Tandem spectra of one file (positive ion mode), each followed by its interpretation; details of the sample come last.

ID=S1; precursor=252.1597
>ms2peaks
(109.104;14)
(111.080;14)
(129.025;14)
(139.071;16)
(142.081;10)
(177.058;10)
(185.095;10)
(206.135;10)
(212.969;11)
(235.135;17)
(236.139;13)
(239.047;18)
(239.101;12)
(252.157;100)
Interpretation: Formula: undetermined. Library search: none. Elutes at 5.0 min.

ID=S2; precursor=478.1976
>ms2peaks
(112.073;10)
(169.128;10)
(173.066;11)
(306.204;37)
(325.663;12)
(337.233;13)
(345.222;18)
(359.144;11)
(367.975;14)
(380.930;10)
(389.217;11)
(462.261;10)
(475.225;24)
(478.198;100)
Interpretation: Formula: undetermined. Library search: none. Elutes at 5.0 min.

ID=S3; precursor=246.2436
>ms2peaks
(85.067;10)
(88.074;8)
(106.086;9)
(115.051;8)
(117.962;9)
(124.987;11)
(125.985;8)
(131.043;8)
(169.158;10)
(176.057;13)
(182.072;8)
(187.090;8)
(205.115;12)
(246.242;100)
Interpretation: Composition C14H32NO2+; not identified further. This scan alone may not settle the call. Elutes at 5.0 min.

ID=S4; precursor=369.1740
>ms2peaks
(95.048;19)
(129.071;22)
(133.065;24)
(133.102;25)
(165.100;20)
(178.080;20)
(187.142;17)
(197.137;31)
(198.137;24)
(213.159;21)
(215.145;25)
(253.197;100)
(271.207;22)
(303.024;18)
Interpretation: Tentative composition C19H29O5S+. Elutes at 5.0 min.

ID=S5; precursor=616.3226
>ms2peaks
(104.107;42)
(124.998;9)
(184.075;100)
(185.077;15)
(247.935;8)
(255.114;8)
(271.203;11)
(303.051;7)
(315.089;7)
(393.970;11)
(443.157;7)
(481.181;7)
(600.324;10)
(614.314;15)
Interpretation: Tentative composition C28H52NNaO10P+. This ion alone may not settle the call. Elutes at 5.0 min.
Peaks:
- m/z 271.203 C17H28NaO+
- m/z 104.107 C5H14NO+

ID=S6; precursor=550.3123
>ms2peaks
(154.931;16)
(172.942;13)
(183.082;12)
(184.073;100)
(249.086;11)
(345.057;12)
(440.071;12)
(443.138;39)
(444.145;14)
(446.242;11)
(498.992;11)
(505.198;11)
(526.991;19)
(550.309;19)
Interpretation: Tentative composition C26H49NO9P+. This scan alone may not settle the call. Some main peaks are unassigned, so the spectrum may be mixed. Elutes at 5.1 min.

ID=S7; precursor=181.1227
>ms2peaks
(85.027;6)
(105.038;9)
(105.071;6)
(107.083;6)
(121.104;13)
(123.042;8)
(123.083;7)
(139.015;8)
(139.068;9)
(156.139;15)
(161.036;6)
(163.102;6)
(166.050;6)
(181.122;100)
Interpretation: Tentative composition C11H17O2+. Elutes at 5.1 min.

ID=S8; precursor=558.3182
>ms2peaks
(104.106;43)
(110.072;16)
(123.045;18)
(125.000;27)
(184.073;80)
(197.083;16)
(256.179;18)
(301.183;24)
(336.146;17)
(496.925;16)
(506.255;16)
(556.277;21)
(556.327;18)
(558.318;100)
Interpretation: Tentative composition C28H49NO8P+. This scan alone may not settle the call. Elutes at 5.1 min.

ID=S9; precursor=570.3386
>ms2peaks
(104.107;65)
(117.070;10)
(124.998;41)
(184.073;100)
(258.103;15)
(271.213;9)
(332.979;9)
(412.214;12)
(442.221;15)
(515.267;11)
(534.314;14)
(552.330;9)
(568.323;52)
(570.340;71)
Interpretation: Small ions: 117.070 C9H9+, 104.107 C5H14NO+. Formula: undetermined. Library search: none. Elutes at 5.1 min.

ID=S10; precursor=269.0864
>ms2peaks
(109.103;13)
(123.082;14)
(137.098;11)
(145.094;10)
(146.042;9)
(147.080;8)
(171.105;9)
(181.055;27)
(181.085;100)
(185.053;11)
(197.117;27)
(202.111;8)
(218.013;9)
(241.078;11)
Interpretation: Formula: undetermined. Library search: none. Elutes at 5.2 min.

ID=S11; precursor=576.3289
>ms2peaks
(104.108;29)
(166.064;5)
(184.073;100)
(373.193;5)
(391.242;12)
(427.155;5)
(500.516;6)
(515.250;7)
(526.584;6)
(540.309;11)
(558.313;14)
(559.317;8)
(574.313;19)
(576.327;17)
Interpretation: C28H51NO9P+; most likely C28H50NO9P as [M+H]+. No structure assigned. Likely class: Glycerophospholipids. Elutes at 5.3 min.
Peaks:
- m/z 576.327 C28H51NO9P+ precursor
- m/z 540.309 C28H47NO7P+ loss of 2 H2O
- m/z 166.064 C12H8N+
- m/z 104.108 C5H14NO+

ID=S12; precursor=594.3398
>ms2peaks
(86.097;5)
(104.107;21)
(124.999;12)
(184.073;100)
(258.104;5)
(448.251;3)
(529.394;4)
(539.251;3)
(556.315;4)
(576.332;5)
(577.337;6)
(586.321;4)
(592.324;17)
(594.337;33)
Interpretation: Tentative composition C28H53NO10P+. Elutes at 5.3 min.
Peaks:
- m/z 594.337 C28H53NO10P+ precursor
- m/z 576.332 C28H51NO9P+ loss of H2O
- m/z 124.999 C2H6O4P+
- m/z 104.107 C5H14NO+

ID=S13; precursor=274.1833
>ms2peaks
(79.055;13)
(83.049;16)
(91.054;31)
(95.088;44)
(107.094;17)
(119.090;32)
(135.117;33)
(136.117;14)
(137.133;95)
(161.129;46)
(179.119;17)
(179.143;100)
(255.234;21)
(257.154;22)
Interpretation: Tentative composition C14H28NO2S+. Elutes at 5.3 min.
Peaks:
- m/z 179.143 C12H19O+ loss of C2H9NOS
- m/z 137.133 C10H17+
- m/z 135.117 C10H15+
- m/z 119.090 C6H15S+
- m/z 91.054 C7H7+
- m/z 83.049 C5H7O+
- m/z 79.055 C6H7+

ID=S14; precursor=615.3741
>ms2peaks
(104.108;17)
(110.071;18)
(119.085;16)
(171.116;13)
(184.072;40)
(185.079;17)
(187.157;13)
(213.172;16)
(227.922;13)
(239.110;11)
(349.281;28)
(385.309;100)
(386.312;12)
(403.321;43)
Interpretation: Small ions: 110.071 C5H8N3+. Formula: undetermined. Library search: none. Elutes at 5.4 min.

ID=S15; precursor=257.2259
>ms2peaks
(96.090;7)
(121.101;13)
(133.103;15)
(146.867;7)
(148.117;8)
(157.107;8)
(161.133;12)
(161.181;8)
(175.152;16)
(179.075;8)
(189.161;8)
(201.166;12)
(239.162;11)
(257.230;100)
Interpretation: Small ions: 161.133 C12H17+, 121.101 C9H13+. Formula: undetermined. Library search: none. Elutes at 5.4 min.

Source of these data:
Species: Homo sapiens
Instrument: maXis 4G
Preparation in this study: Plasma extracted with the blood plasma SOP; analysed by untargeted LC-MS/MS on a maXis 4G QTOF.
Material: blood plasma
Clinical group: healthy
Data set: Nobel twin study blood plasma
MassIVE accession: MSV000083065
